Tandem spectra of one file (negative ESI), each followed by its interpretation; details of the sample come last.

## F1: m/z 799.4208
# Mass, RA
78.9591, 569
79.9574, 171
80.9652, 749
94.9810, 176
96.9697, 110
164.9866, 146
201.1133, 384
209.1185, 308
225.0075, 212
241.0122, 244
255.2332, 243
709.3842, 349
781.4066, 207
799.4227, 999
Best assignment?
Not annotated. Collision energy 27.5.

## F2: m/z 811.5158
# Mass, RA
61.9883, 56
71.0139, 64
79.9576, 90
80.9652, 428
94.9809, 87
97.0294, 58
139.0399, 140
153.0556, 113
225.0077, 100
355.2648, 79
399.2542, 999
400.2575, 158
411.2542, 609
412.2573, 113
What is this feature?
Small ions: 153.0556 C8H9O3-, 139.0399 C7H7O3-, 97.0294 C5H5O2-, 71.0139 C3H3O2-. Collision energy 27.5.

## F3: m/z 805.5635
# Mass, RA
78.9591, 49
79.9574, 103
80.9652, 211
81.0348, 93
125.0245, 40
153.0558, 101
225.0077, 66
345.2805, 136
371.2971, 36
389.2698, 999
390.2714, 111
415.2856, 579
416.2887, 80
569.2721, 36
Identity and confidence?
Small ions: 153.0558 C8H9O3-, 81.0348 C5H5O-. Collision energy 27.5.

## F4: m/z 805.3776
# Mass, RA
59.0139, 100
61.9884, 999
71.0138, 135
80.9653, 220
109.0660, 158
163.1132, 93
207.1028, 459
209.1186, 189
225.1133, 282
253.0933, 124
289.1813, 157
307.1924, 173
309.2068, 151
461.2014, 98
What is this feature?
Small ions: 163.1132 C11H15O-, 109.0660 C7H9O-, 71.0138 C3H3O2-, 59.0139 C2H3O2-. Collision energy 27.5.

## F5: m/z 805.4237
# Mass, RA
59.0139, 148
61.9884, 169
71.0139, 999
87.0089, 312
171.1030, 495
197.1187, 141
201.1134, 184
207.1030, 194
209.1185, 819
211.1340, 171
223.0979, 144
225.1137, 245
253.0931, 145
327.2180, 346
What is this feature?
Small ions: 171.1030 C9H15O3-, 87.0089 C3H3O3-, 71.0139 C3H3O2-, 59.0139 C2H3O2-. Collision energy 27.5.

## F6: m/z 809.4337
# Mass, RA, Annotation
59.0138, 254, C2H3O2-
71.0138, 84, C3H3O2-
195.1393, 119, C12H19O2-
205.1235, 95, C13H17O2-
209.1184, 171, C12H17O3-
223.1340, 999, C13H19O3-
224.1378, 86, 
253.0936, 89, C9H17O8-
263.2013, 70, C17H27O2-
289.1812, 121, C18H25O3-
307.1916, 390, C18H27O4-
445.2074, 74, C21H33O10-
459.2229, 93, 
543.2839, 77, 
Which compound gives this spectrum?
Best ion formula, uncertain: C42H65O15-. Estimated probability 0.81. Collision energy 27.5.

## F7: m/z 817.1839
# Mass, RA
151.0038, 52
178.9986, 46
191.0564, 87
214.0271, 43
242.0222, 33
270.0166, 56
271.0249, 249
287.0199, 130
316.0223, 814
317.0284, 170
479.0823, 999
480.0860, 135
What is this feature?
Likely formula C37H38O21 ([M-H]-, ion C37H37O21-). Collision energy 27.5.

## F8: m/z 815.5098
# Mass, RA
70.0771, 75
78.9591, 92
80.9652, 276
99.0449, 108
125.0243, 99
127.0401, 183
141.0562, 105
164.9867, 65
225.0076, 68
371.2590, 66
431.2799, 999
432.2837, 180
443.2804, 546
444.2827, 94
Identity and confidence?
Small ions: 141.0562 C7H9O3-, 127.0401 C6H7O3-, 125.0243 C6H5O3-, 99.0449 C5H7O2-. Collision energy 27.5.

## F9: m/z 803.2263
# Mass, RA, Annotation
59.0139, 79, C2H3O2-
117.0558, 91, C5H9O3-
125.0247, 169, C6H5O3-
169.0146, 262, C7H5O5-
211.0250, 199, C9H7O6-
271.0460, 395, C11H11O8-
279.1085, 217, C11H19O8-
300.9987, 103, 
313.0562, 61, C13H13O9-
371.0976, 59, 
431.1194, 999, C18H23O12-
432.1227, 135, 
457.0217, 83, 
457.5298, 55, 
What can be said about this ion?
Best ion formula, uncertain: C34H43O22-. Estimated probability 0.71. Collision energy 27.5.

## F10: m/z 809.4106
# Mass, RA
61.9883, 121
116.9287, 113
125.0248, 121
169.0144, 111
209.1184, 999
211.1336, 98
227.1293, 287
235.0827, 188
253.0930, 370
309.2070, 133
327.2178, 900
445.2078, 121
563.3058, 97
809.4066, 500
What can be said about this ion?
Small ions: 125.0248 C6H5O3-. Collision energy 27.5.

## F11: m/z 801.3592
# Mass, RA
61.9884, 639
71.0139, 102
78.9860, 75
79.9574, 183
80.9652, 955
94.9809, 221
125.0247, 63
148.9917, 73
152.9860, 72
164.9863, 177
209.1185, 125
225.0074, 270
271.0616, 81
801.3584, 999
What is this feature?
Small ions: 125.0247 C6H5O3-, 71.0139 C3H3O2-. Collision energy 27.5.

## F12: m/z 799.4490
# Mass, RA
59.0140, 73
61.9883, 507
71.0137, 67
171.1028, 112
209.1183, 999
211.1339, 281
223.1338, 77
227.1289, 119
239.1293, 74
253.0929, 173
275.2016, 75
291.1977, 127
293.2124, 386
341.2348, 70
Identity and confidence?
Small ions: 171.1028 C9H15O3-, 71.0137 C3H3O2-, 59.0140 C2H3O2-. Collision energy 27.5.

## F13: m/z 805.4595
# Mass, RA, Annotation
59.0138, 127, C2H3O2-
61.9883, 198, 
71.0139, 134, C3H3O2-
96.9602, 136, 
116.9286, 76, 
171.1027, 151, C9H15O3-
197.1187, 97, C11H17O3-
209.1183, 999, C12H17O3-
210.1217, 78, 
211.1341, 106, C12H19O3-
227.1290, 179, C12H19O4-
253.0929, 203, C9H17O8-
309.2068, 76, C18H29O4-
327.2178, 501, C18H31O5-
Best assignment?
Best ion formula, uncertain: C40H69O16-. Estimated probability 0.63. Collision energy 27.5.

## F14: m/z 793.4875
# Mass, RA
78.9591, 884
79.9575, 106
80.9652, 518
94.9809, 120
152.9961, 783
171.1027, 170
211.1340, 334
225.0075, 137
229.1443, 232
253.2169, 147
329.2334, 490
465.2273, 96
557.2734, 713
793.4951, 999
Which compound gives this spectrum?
Small ions: 171.1027 C9H15O3-. Collision energy 27.5.

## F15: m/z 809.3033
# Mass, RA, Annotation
93.0346, 50, C6H5O-
121.0296, 63, C7H5O2-
122.0375, 163, C7H6O2-•
149.0245, 232, C8H5O3-
150.0323, 999, C8H6O3-•
151.0401, 90, C8H7O3-
165.0558, 966, C9H9O3-
166.0273, 48, 
166.0592, 52, 
180.0429, 74, 
181.0506, 63, C9H9O4-
195.0663, 725, C10H11O4-
417.1553, 78, C22H25O8-
565.2079, 111, C31H33O10-
Annotation?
[M-H]- of C42H50O16; a weak lead is COc1cc(C(O)C(CO)Oc2c(OC)cc(C3OCC4C(c5cc(OC)c(OC(CO)C(O)c6ccc(O)c(OC)c6)c(OC)c5)OCC34)cc2OC)ccc1O or something close to it. Estimated probability 0.52. Collision energy 27.5.
Candidates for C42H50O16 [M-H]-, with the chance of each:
  0.17 COc1cc(C(O)C(CO)Oc2c(OC)cc(C3OCC4C(c5cc(OC)c(OC(CO)C(O)c6ccc(O)c(OC)c6)c(OC)c5)OCC34)cc2OC)ccc1O
  0.08 COc1cc(C(O)C(CO)Oc2ccc(C(O)C(CO)Oc3c(OC)cc(C4OCC5C(c6cc(OC)c(O)c(OC)c6)OCC45)cc3OC)cc2OC)ccc1O
  0.03 COc1cc(C(O)C(CO)Oc2c(OC)cc(C3OCC4C(c5cc(OC)c(OC(CO)C(O)c6cccc(O)c6OC)c(OC)c5)OCC34)cc2OC)ccc1O
  0.72 something else

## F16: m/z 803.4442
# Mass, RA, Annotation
59.0139, 144, C2H3O2-
71.0139, 252, C3H3O2-
96.9602, 131, 
171.1029, 632, C9H15O3-
201.1136, 240, C10H17O4-
207.1026, 189, C12H15O3-
209.1185, 657, C12H17O3-
211.1341, 276, C12H19O3-
225.1138, 368, C12H17O4-
225.1490, 158, 
241.1447, 270, C13H21O4-
253.0931, 283, C9H17O8-
341.2336, 999, C19H33O5-
342.2363, 125, 
Annotation?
Best ion formula, uncertain: C40H67O16-. Estimated probability 0.81. Collision energy 27.5.

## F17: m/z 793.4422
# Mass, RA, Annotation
71.0139, 93, C3H3O2-
78.9860, 76, CH3O2S-
79.9575, 157, 
80.9653, 945, HO3S-
87.0090, 37, 
94.9810, 215, CH3O3S-
106.9809, 44, C2H3O3S-
122.9760, 41, C2H3O4S-
134.9761, 55, C3H3O4S-
148.9916, 71, C4H5O4S-
152.9865, 70, C3H5O5S-
164.9863, 146, C4H5O5S-
225.0076, 220, C6H9O7S-
793.4418, 999, precursor
Best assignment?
Tentatively the lipid SQDG 30:2;O2 (C39H70O14S, [M-H]-). Estimated probability 0.57. Collision energy 27.5.

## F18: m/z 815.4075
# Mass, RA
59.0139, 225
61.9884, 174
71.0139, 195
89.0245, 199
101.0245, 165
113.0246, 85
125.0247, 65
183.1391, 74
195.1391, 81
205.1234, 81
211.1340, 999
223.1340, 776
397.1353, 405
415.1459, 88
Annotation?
Small ions: 125.0247 C6H5O3-, 113.0246 C5H5O3-, 101.0245 C4H5O3-, 89.0245 C3H5O3-, 71.0139 C3H3O2-, 59.0139 C2H3O2-. Collision energy 27.5.

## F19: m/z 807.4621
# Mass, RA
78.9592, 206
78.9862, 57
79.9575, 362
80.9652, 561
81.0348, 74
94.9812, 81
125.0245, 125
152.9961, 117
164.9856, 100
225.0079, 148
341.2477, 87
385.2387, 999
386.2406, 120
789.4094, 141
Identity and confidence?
Small ions: 125.0245 C6H5O3-, 81.0348 C5H5O-. Collision energy 27.5.

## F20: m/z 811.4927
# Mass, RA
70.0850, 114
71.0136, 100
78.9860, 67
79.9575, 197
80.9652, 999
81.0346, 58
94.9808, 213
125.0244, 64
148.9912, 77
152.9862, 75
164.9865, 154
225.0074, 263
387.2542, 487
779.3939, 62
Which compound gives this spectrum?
Small ions: 125.0244 C6H5O3-, 81.0346 C5H5O-, 71.0136 C3H3O2-. Collision energy 27.5.

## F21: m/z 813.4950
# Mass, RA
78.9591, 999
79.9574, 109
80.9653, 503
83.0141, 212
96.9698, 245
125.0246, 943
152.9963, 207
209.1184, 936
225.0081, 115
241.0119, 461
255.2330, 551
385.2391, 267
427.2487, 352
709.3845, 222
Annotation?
Small ions: 125.0246 C6H5O3-, 83.0141 C4H3O2-. Collision energy 27.5.

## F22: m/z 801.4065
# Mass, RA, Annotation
61.9883, 999, 
71.0137, 52, C3H3O2-
96.9601, 77, 
107.0139, 72, 
113.0246, 44, C5H5O3-
123.0089, 70, 
125.0245, 532, C6H5O3-
151.0038, 82, 
169.0143, 734, C7H5O5-
209.1181, 107, C12H17O3-
211.1340, 81, C12H19O3-
313.0565, 441, C13H13O9-
314.0596, 34, 
801.4076, 534, precursor
Identity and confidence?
Ion formula C43H61O14-; adduct and structure open. Estimated probability 0.96. Collision energy 27.5.

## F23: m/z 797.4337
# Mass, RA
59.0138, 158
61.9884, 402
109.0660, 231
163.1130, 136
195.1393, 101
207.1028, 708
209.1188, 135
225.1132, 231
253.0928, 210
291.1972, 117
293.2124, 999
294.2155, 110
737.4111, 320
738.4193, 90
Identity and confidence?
Small ions: 163.1130 C11H15O-, 109.0660 C7H9O-, 59.0138 C2H3O2-. Collision energy 27.5.

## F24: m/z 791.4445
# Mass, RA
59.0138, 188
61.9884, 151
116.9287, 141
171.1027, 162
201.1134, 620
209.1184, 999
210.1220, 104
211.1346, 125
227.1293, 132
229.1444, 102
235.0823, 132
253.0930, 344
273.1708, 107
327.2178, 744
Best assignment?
Small ions: 171.1027 C9H15O3-, 59.0138 C2H3O2-. Collision energy 27.5.

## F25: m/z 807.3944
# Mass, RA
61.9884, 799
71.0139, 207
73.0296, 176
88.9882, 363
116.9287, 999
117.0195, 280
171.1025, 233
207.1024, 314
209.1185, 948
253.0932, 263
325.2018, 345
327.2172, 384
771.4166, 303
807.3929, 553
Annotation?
Small ions: 171.1025 C9H15O3-, 117.0195 C4H5O4-, 73.0296 C3H5O2-, 71.0139 C3H3O2-. Collision energy 27.5.

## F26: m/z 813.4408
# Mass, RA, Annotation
78.9591, 824, O3P-
80.9653, 167, 
83.0504, 75, C5H7O-
96.9698, 192, H2O4P-
152.9962, 189, C3H6O5P-
163.1128, 57, C11H15O-
209.1185, 799, C12H17O3-
210.1219, 54, 
223.0020, 56, C6H8O7P-
241.0121, 349, C6H10O8P-
255.2331, 491, C16H31O2-
709.3818, 72, C37H57O13-
781.4102, 51, 
813.4409, 999, precursor
Best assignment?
Tentatively the lipid PI 29:1;O3 (C38H71O16P, [M-H]-). Estimated probability 0.54. Collision energy 27.5.

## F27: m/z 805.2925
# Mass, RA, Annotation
96.9601, 285, 
137.0245, 260, C7H5O3-
165.0193, 999, C8H5O4-
166.0271, 303, C8H6O4-•
179.0350, 233, C9H7O4-
180.0428, 616, C9H8O4-•
181.0506, 374, C9H9O4-
195.0662, 768, C10H11O4-
210.0532, 126, C10H10O5-•
225.0768, 699, C11H13O5-
291.0912, 188, 
417.1556, 479, C22H25O8-
595.2185, 462, C32H35O11-
643.2404, 221, C33H39O13-
Best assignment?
[M-H]- of C39H50O18; a weak lead is COc1cc(C(O)C(CO)Oc2c(OC)cc(C3OCC4C(c5cc(OC)c(OC6OC(CO)C(O)C(O)C6O)c(OC)c5)OCC34)cc2OC)cc(OC)c1O or something close to it. Class: Lignan glycosides. Estimated probability 0.52. Collision energy 27.5.

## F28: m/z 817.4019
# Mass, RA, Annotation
61.9883, 84, 
71.0139, 45, C3H3O2-
96.9600, 38, 
107.0140, 125, 
113.0246, 57, C5H5O3-
123.0089, 104, 
125.0246, 739, C6H5O3-
135.0453, 87, C8H7O2-
151.0039, 162, 
169.0144, 999, C7H5O5-
287.0561, 61, C15H11O6-
313.0565, 547, C13H13O9-
314.0605, 41, 
817.4019, 601, precursor
What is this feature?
Likely CC1(C)CCC2(C(=O)OC3OC(CO)C(O)C(O)C3O)CCC3(C)C(=CCC4C5(C)CC(O)C(OC(=O)c6cc(O)c(O)c(O)c6)C(C)(CO)C5CCC43C)C2C1O or a close isomer (C43H62O15, [M-H]-). Estimated probability 0.82. Collision energy 27.5.

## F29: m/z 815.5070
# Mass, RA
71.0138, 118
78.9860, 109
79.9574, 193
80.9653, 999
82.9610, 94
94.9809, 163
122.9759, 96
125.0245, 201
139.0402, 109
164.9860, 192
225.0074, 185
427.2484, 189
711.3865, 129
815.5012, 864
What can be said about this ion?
Small ions: 139.0402 C7H7O3-, 125.0245 C6H5O3-, 71.0138 C3H3O2-. Collision energy 27.5.

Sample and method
Species named by the depositors: Syzygium hancei
Instrument: Q Exactive
Study: Reference metabolome of Syzygium hancei, several tissues, redundant spectra removed
